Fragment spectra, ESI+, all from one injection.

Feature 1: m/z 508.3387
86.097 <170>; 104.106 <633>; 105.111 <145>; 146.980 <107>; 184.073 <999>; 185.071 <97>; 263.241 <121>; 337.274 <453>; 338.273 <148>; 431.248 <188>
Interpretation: Probably LPC 17:1, C25H50NO7P, as [M+H]+. (p = 0.76). RT = 368 s.
Peaks:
86.097: C5H12N+
104.106: C5H14NO+
184.073: C5H15NO4P+
337.274: C21H37O3+

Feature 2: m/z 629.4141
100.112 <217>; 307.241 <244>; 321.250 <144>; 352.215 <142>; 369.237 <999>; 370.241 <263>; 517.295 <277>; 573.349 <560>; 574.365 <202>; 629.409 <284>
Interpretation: Mass differences fit C4H8 to 573.349. By mass alone: 100.112 C6H14N+. No formula scored well. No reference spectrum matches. RT = 374 s

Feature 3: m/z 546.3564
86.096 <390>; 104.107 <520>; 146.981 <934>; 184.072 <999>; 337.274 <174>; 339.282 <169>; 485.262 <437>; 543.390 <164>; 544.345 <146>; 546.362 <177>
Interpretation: Ion formula probably C28H53NO7P+. A better scan would help confirm this. RT = 376 s

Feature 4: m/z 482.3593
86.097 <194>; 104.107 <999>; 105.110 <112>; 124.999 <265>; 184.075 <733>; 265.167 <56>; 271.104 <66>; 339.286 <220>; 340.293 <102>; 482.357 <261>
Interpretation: A weak lead: LPC O-16:0, C24H52NO6P, [M+H]+. (p = 0.69). RT = 381 s.
Peaks:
86.097: C5H12N+
104.107: C5H14NO+
124.999: C2H6O4P+
482.357: precursor

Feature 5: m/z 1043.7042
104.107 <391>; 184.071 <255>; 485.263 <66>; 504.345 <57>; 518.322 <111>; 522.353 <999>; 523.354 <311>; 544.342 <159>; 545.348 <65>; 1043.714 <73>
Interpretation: Ion formula C52H105N2O14P2+; adduct and structure open. Some main peaks are unassigned, so the spectrum may be mixed. RT = 382 s

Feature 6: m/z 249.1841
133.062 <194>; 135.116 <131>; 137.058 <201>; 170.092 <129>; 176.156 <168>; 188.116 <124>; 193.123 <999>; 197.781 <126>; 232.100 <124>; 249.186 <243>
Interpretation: Ion formula C16H25O2+; adduct and structure open. A better scan would help confirm this. RT = 383 s

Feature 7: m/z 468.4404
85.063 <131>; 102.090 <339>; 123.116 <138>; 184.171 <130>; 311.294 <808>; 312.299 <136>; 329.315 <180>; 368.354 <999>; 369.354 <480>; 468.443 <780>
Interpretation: Ion formula probably C29H58NO3+. RT = 388 s

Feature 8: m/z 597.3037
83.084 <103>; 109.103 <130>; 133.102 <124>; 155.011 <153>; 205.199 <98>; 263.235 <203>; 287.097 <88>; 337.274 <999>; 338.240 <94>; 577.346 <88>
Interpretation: A weak lead: LPI 18:2, C27H49O12P, [M+H]+. (p = 0.60). RT = 389 s.
Peaks:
133.102: C10H13+
337.274: C21H37O3+

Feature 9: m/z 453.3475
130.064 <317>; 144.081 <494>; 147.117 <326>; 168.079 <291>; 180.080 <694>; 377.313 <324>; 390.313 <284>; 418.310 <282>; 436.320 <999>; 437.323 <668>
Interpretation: Ion formula probably C29H45N2O2+. RT = 389 s

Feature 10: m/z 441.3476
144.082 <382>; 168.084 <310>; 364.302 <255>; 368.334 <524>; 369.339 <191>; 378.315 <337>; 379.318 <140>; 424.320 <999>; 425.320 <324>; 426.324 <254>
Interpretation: Ion formula probably C28H45N2O2+. RT = 392 s

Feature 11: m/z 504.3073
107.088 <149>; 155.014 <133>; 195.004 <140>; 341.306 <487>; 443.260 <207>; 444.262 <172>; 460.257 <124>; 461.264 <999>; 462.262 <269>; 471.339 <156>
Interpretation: Ion formula C23H48NNaO7P+; adduct and structure open. A better scan would help confirm this. RT = 394 s

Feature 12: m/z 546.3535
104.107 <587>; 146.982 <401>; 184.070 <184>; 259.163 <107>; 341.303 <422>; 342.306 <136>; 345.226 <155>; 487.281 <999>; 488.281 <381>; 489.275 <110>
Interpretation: Ion formula probably C26H54NNaO7P+. RT = 397 s

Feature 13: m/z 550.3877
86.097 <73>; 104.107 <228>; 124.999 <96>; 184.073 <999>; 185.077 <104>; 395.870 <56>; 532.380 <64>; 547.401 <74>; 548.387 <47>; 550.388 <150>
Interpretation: Probably LPC 20:1, C28H56NO7P, as [M+H]+. A better scan would help confirm this. (p = 0.71). RT = 401 s.
Peaks:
86.097: C5H12N+
104.107: C5H14NO+
124.999: C2H6O4P+
184.073: C5H15NO4P+
550.388: precursor

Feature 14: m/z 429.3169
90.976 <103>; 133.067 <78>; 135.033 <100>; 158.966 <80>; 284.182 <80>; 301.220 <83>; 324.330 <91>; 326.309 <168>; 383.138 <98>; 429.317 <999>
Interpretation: No formula scored well. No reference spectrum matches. RT = 405 s

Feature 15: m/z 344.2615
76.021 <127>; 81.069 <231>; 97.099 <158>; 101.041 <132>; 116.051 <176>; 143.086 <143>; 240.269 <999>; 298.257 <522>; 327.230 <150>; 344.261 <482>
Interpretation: Ion formula probably C19H38NO2S+. RT = 411 s

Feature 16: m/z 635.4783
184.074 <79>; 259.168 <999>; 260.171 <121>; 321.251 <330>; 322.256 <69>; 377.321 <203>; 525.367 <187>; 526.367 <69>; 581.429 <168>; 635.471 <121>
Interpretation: Ion formula probably C40H63N2O4+. A better scan would help confirm this. (p = 0.69). RT = 411 s.
Chance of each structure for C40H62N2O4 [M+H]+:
CC(C)(C)c1cc(C=CC(=O)NCCCCCCNC(=O)CCc2cc(C(C)(C)C)c(O)c(C(C)(C)C)c2)cc(C(C)(C)C)c1O: 0.09
CCC(=O)N(c1cc(C(C)(C)C)c(O)c(C(C)(C)C)c1)C(CC)CCCNC(=O)C=Cc1cc(C(C)(C)C)c(O)c(C(C)(C)C)c1: 0.04
other: 0.87
Peaks:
259.168: C17H23O2+
377.321: C28H41+
525.367: C32H49N2O4+
581.429: C36H57N2O4+ (C4H6 lost)
635.471: precursor

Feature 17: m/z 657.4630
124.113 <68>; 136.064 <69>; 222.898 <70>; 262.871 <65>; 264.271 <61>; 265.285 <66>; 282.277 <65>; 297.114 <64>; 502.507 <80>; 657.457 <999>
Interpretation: Ion formula probably C40H62N2NaO4+. This ion alone may not settle the call. RT = 411 s

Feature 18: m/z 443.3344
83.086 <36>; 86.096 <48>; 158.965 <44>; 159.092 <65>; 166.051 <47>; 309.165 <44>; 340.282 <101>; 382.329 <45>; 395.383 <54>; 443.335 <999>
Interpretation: By mass alone: 86.096 C5H12N+. No formula scored well. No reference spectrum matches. RT = 414 s

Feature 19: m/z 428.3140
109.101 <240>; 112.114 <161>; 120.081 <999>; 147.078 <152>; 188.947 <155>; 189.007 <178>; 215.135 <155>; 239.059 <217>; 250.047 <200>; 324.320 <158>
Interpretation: By mass alone: 120.081 C8H10N+, 109.101 C8H13+. No formula scored well. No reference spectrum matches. RT = 415 s

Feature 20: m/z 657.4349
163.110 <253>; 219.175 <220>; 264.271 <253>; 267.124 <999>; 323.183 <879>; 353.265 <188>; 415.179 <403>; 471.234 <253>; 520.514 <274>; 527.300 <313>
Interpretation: No formula scored well. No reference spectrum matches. RT = 415 s

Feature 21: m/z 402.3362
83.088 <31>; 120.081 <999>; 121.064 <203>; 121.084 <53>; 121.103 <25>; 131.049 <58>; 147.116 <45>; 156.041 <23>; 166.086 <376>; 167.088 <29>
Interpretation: A weak lead: FA 18:1 amide of tyramine, C26H43NO2, [M+H]+. (p = 0.57). RT = 421 s.
Peaks:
120.081: C8H10N+
121.064: C8H9O+
131.049: C9H7O+
147.116: C11H15+
166.086: C9H12NO2+

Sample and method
Mass spectrometer: maXis
Study design: Human-associated bacterial isolates (about 200 strains) were cultured anaerobically in two media containing bile salts, with uninoculated media controls and extraction blanks. The study asks which conjugated bile acids the bacteria produce.
Run details: run type: medium control; extract: methanol; method: polar C18 reverse phase, positive ESI, maXis Q-ToF; time: 72 h anaerobic incubation
Dataset: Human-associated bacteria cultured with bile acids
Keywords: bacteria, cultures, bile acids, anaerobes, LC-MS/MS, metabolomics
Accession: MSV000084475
